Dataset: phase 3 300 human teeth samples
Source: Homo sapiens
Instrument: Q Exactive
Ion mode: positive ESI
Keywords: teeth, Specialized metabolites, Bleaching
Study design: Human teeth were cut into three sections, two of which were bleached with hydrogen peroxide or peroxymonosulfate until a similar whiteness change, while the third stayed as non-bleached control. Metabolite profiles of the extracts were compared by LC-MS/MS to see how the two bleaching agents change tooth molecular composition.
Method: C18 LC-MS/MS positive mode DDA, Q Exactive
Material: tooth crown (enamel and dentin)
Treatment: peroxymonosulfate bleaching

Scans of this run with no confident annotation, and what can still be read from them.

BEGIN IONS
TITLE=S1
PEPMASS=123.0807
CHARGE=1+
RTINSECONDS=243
123.081 100
79.055 13 C6H7+ loss of C2H4O
81.070 4 C6H9+ loss of C2H2O
105.034 2
95.086 1 C7H11+ loss of CO
65.933 1
END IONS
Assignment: C8H11O+; most likely C8H10O as [M+H]+. No structure assigned.

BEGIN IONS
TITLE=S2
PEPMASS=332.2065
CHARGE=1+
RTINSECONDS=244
97.065 100 C6H9O+
113.060 57 C6H9O2+
101.060 50 C5H9O2+
109.065 35 C7H9O+
99.044 35 C5H7O2+
115.076 33 C6H11O2+
95.085 32 C7H11+
149.060 30 C9H9O2+
131.071 27 C6H11O3+
123.081 26
111.081 26 C7H11O+
169.086 25 C9H13O3+
111.044 24 C6H7O2+
150.063 23
137.097 23 C9H13O+
69.070 20 C5H9+
59.050 17 C3H7O+
55.055 16 C4H7+
71.050 15 C4H7O+
57.034 13 C3H5O+
141.091 12 C8H13O2+
121.101 12 C9H13+
END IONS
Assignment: C16H30NO6+; most likely C16H26O6 as [M+NH4]+. No structure assigned.

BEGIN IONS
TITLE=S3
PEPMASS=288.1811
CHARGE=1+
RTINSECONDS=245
149.133 100 C11H17+
109.101 63 C8H13+
179.107 59 C11H15O2+
97.065 52 C6H9O+
189.164 47
115.076 44 C6H11O2+
217.159 42
111.080 33 C7H11O+
123.081 32
113.060 30 C6H9O2+
95.086 30 C7H11+
99.044 29 C5H7O2+
235.169 25
122.060 24
253.180 22
119.086 20 C9H11+
207.174 19
107.086 19 C8H11+
165.164 18 C12H21+
125.133 18 C9H17+
69.070 16 C5H9+
85.029 15 C4H5O2+
END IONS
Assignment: Ion formula probably C14H26NO5+.

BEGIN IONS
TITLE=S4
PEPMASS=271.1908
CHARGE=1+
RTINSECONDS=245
149.133 100 C11H17+
109.101 64 C8H13+
97.065 61 C6H9O+
99.044 40 C5H7O2+
111.044 39 C6H7O2+
123.081 31
113.060 31 C6H9O2+
179.107 29
137.096 27 C9H13O+
95.086 26 C7H11+
115.076 23 C6H11O2+
101.060 23 C5H9O2+
189.164 22 C14H21+ loss of CH6O4
167.107 21 C10H15O2+
111.081 20 C7H11O+
69.070 18 C5H9+
119.086 18 C9H11+
217.159 17 C15H21O+ loss of 3 H2O
107.086 17 C8H11+
83.086 16 C6H11+
121.101 14 C9H13+
135.081 13 C9H11O+
END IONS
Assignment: C15H27O4+; most likely C15H26O4 as [M+H]+. No structure assigned.

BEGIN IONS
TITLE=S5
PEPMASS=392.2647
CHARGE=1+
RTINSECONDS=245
99.044 100 C5H7O2+
97.065 99 C6H9O+
149.024 93 C8H5O3+
113.060 49 C6H9O2+
123.081 45
101.060 36 C5H9O2+
95.086 22 C7H11+
55.055 21 C4H7+
115.076 21 C6H11O2+
374.243 20
137.097 19 C9H13O+
57.034 19 C3H5O+
375.246 17
111.081 17 C7H11O+
157.085 16 C8H13O3+
59.050 16 C3H7O+
141.091 16 C8H13O2+
69.070 15 C5H9+
109.065 13 C7H9O+
81.070 13 C6H9+
150.027 13
111.044 11 C6H7O2+
END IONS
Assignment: C19H38NO7+; most likely C19H34O7 as [M+NH4]+. No structure assigned.

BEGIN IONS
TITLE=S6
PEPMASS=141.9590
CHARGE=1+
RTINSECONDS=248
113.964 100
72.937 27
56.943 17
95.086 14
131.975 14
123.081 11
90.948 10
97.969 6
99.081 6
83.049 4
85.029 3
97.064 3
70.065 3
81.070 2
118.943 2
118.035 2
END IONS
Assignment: Reads as iron adduct ion (FeC3H4NO2+).

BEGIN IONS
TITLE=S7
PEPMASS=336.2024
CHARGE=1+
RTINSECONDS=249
97.065 100 C6H9O+
101.060 85 C5H9O2+
115.076 72 C6H11O2+
123.081 70
109.065 31 C7H9O+
99.044 30 C5H7O2+
95.086 25 C7H11+
232.097 24
125.060 23 C7H9O2+
57.034 21 C3H5O+
137.096 19 C9H13O+
113.060 19 C6H9O2+
169.086 18 C9H13O3+
59.050 18 C3H7O+
55.055 18 C4H7+
111.044 17 C6H7O2+
69.070 14 C5H9+
111.080 14 C7H11O+
97.071 13
139.075 11 C8H11O2+
73.065 11 C4H9O+
99.081 10 C6H11O+
END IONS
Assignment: C15H30NO7+; most likely C15H26O7 as [M+NH4]+. No structure assigned.

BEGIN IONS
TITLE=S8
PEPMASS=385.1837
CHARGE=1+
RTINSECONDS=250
193.086 100 C11H13O3+
123.042 42 C5H8NaO2+
137.058 33 C6H10NaO2+
123.081 26
255.120 24 C11H20NaO5+
125.060 24 C7H9O2+
99.044 17 C5H7O2+
194.091 17
183.063 15 C7H12NaO4+
97.065 15 C6H9O+
121.063 13 C6H10NaO+
179.106 12 C11H15O2+
233.117 11 C14H17O3+
121.102 11 C9H13+
197.080 11
177.090 10
139.074 10
181.084 10 C8H14NaO3+
113.024 9 C5H5O3+
113.060 9 C6H9O2+
101.060 8 C5H9O2+
80.023 7
END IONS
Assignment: Ion formula probably C17H30NaO8+. This ion alone may not settle the call.

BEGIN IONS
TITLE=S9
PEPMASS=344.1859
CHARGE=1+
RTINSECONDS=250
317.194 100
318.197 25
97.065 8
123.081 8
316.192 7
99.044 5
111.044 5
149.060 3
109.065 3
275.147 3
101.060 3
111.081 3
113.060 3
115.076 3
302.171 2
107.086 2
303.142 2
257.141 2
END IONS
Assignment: Composition C20H26NO4+; not identified further. A better scan would help confirm this. Some main peaks are unassigned, so the spectrum may be mixed.

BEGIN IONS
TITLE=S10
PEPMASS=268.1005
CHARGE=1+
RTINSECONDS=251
236.074 100 C12H14NO2S+ loss of CH4O
136.076 26 C8H10NO+
268.101 11 C13H18NO3S+ (precursor)
123.081 9
105.070 8 C8H9+
209.118 7 C12H17O3+ loss of CHNS
162.091 7 C10H12NO+
237.078 6
218.064 6 C12H12NOS+ loss of CH6O2
190.086 5 C11H12NO2+ loss of C2H6OS
208.079 5 C11H14NOS+ loss of C2H4O2
203.094 5
96.045 4
109.065 3
151.075 3
169.086 3
167.107 3
145.101 3
203.978 3
123.914 2
END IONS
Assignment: C13H18NO3S+; most likely C13H17NO3S as [M+H]+. No structure assigned.

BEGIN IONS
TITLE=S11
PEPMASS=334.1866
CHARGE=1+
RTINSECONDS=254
97.065 100 C6H9O+
101.060 98 C5H9O2+
123.081 92
115.076 65 C6H11O2+
99.044 46 C5H7O2+
95.085 43 C7H11+
125.060 34 C7H9O2+
109.065 34 C7H9O+
169.086 31 C9H13O3+
59.050 25 C3H7O+
57.034 22 C3H5O+
113.060 21 C6H9O2+
111.044 17 C6H7O2+
111.080 16 C7H11O+
137.097 15 C9H13O+
73.065 14 C4H9O+
139.076 14 C8H11O2+
141.092 12 C8H13O2+
83.049 12 C5H7O+
55.055 10 C4H7+
99.080 10 C6H11O+
109.101 10 C8H13+
END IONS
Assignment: C15H28NO7+; most likely C15H24O7 as [M+NH4]+. No structure assigned.

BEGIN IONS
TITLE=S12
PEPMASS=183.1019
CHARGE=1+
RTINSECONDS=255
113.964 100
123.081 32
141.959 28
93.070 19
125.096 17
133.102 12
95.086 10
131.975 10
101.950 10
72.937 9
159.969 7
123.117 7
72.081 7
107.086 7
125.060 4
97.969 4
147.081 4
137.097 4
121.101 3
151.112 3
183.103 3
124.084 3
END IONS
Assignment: C10H15O3+; most likely C10H14O3 as [M+H]+. No structure assigned. Some main peaks are unassigned, so the spectrum may be mixed.

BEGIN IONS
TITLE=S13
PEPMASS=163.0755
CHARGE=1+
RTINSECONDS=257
137.097 100
119.086 89 C9H11+ loss of CO2
147.081 77
123.081 46
109.101 28
125.060 20 C7H9O2+ loss of C3H2
137.060 18 C8H9O2+ loss of C2H2
142.967 17
91.054 15 C7H7+ loss of C3H4O2
124.087 15
107.086 14 C8H11+ loss of C2O2
107.049 13 C7H7O+ loss of C3H4O
105.070 12 C8H9+ loss of C2H2O2
95.086 10
133.102 8
123.117 8
129.070 8
81.070 7 C6H9+ loss of C4H2O2
121.102 6
82.065 5
END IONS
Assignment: Composition C10H11O2+; not identified further.

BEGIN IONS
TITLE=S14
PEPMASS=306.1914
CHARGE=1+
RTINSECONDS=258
99.044 100 C5H7O2+
97.065 36 C6H9O+
113.060 17 C6H9O2+
141.092 16 C8H13O2+
101.060 15 C5H9O2+
115.076 12 C6H11O2+
247.134 10
111.080 10 C7H11O+
85.065 9 C5H9O+
142.099 8
157.086 7 C8H13O3+
246.113 7
248.129 7
55.055 7 C4H7+
123.081 7
169.086 6
274.144 6
90.977 6
69.070 5 C5H9+
188.059 5
95.086 4 C7H11+
297.783 4
END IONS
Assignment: C14H28NO6+; most likely C14H24O6 as [M+NH4]+. No structure assigned.

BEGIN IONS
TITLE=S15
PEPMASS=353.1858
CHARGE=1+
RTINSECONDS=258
353.188 100 C21H25N2O3+ (precursor)
97.065 14 C6H9O+
325.191 14 C20H25N2O2+ loss of CO
311.140 14 C18H19N2O3+ loss of C3H6
123.081 11
99.044 10 C5H7O2+
101.060 9 C5H9O2+
307.178 7
283.147 6
123.117 6 C9H15+
297.197 6 C19H25N2O+ loss of C2O2
298.180 6 C19H24NO2+ loss of C2HNO
112.106 5
244.932 5
181.085 4
198.056 4 C12H8NO2+
53.944 4
END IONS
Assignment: Ion formula probably C21H25N2O3+.
